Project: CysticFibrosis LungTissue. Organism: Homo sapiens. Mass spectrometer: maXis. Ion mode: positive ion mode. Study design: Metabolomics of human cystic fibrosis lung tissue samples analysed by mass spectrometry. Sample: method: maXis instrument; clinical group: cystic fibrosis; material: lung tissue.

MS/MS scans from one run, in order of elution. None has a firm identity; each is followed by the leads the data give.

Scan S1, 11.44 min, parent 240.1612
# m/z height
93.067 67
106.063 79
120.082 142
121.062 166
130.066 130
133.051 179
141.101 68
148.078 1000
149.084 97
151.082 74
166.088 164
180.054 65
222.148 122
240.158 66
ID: Tentatively Salbutamol, CC(C)(C)NCC(O)c1ccc(O)c(CO)c1 (C13H21NO3, [M+H]+). Much of the strong signal is not assigned to this ion.

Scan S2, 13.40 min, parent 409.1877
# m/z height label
120.085 71
132.070 71
144.082 135 C10H10N+
146.059 405 C9H8NO+
159.092 79 C10H11N2+
188.071 1000 C11H10NO2+
190.086 73 C11H12NO2+
205.099 735 C11H13N2O2+
207.095 100
247.909 73
268.921 69
306.863 69
340.182 69
345.136 79 C20H17N4O2+
ID: Best ion formula, uncertain: C22H25N4O4+.

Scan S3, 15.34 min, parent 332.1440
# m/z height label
191.065 135
203.064 243
204.070 236
205.078 203
231.058 284 C12H8FN2O2+
231.094 173
232.094 70
245.110 795
246.113 135
288.152 439 C16H19FN3O+
289.152 58
314.129 325 C17H17FN3O2+
315.136 100
332.142 1000 precursor
ID: Ion C17H19FN3O3+, likely [M+H]+ of C17H18FN3O3; structure open.

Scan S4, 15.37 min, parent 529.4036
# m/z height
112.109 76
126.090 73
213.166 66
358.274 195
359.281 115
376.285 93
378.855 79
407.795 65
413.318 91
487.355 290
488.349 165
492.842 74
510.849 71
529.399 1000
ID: Tentatively Rocuronium, C=CC[N+]1(C2CC3C4CCC5CC(O)C(N6CCOCC6)CC5(C)C4CCC3(C)C2OC(C)=O)CCCC1 (C32H53N2O4, [M]+).

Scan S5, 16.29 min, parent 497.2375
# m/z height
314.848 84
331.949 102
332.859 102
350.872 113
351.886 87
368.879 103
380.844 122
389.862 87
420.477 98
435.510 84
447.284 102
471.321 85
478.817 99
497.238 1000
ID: Best ion formula, uncertain: C20H42KO11+. Another ion of the same compound would help confirm this.

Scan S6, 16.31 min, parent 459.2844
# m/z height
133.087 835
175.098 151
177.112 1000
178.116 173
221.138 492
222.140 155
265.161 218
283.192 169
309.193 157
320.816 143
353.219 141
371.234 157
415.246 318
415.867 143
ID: Likely decaethylene glycol, OCCOCCOCCOCCOCCOCCOCCOCCOCCOCCO or a close isomer (C20H42O11, [M+H]+).

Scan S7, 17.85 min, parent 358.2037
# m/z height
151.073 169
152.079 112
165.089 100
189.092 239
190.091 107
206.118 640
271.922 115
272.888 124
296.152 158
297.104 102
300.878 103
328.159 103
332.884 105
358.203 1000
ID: Ion formula C21H28NO4+; adduct and structure open.

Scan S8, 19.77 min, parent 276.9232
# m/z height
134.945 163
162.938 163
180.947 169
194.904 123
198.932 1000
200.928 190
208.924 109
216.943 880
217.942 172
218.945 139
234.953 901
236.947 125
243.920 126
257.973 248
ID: Reads as inorganic or metal-containing ion.

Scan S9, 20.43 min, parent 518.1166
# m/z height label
203.038 487
205.032 129
296.050 113
297.060 180 C17H11ClFN2+
324.072 1000
325.077 177
326.070 396
342.081 302 C18H14ClFN3O+
344.074 206
454.936 108
498.496 187
499.000 178
516.279 382
518.117 615 precursor
ID: Ion C24H22ClFN3O7+, likely [M+H]+ of C24H21ClFN3O7; structure open.
Chance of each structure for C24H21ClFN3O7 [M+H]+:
1-hydroxymidazolam beta-glucuronide, O=C(O)C1OC(OCc2ncc3n2-c2ccc(Cl)cc2C(c2ccccc2F)=NC3)C(O)C(O)C1O, p=43%
4-hydroxymidazolam beta-glucuronide, Cc1ncc2n1-c1ccc(Cl)cc1C(c1ccccc1F)=NC2OC1OC(C(=O)O)C(O)C(O)C1O, p=13%
O=C(O)C1OC(OCc2cnc3n2-c2ccc(Cl)cc2C(c2ccccc2F)=NC3)C(O)C(O)C1O, p=8%
something else, p=36%

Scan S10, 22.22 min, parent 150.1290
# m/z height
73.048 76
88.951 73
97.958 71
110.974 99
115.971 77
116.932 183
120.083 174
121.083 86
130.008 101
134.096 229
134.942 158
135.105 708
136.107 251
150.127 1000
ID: Best ion formula, uncertain: C10H16N+. This scan alone may not settle the call.

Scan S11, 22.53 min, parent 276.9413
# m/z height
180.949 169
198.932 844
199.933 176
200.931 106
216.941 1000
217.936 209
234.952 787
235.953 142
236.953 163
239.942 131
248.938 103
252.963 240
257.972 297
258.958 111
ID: Reads as inorganic or metal-containing ion.

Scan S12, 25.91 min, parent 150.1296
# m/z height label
97.956 74
107.071 49
110.007 54
116.933 161
116.973 67
117.074 64
120.082 92 C8H10N+
121.084 138
122.096 57 C8H12N+
134.096 371 C9H12N+
134.937 103
135.105 1000
136.109 132
150.129 969 precursor
ID: Best ion formula, uncertain: C10H16N+.

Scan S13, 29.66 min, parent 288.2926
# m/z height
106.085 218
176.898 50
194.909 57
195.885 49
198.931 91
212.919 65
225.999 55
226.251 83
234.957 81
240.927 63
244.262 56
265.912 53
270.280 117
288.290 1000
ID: Best ion formula, uncertain: C17H38NO2+.

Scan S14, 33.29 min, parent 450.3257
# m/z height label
121.101 84 C9H13+
145.095 86
149.129 132
185.132 100 C14H17+
225.165 79 C17H21+
321.242 152 C20H33O3+
339.268 122 C24H35O+
414.300 1000 C26H40NO3+
414.853 84
414.886 80
415.302 317
416.307 105
432.311 374 C26H42NO4+
433.330 84
ID: Ion C26H44NO5+, likely [M+H]+ of C26H43NO5; structure open.
Chance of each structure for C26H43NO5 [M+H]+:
glycodeoxycholic acid, CC(CCC(=O)NCC(=O)O)C1CCC2C3CCC4CC(O)CCC4(C)C3CC(O)C12C, p=25%
Glycohyodeoxycholic acid, CC(CCC(=O)NCC(=O)O)C1CCC2C3CC(O)C4CC(O)CCC4(C)C3CCC12C, p=3%
something else, p=72%

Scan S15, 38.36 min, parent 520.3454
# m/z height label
98.987 21
104.104 27
120.967 19
125.000 109 C2H6O4P+
150.969 18
184.075 1000
185.078 114
186.076 21
361.293 22
479.188 21
481.230 21
498.490 21
502.328 24
520.340 229 precursor
ID: Likely the lipid LPC 18:2 (C26H50NO7P, [M+H]+).
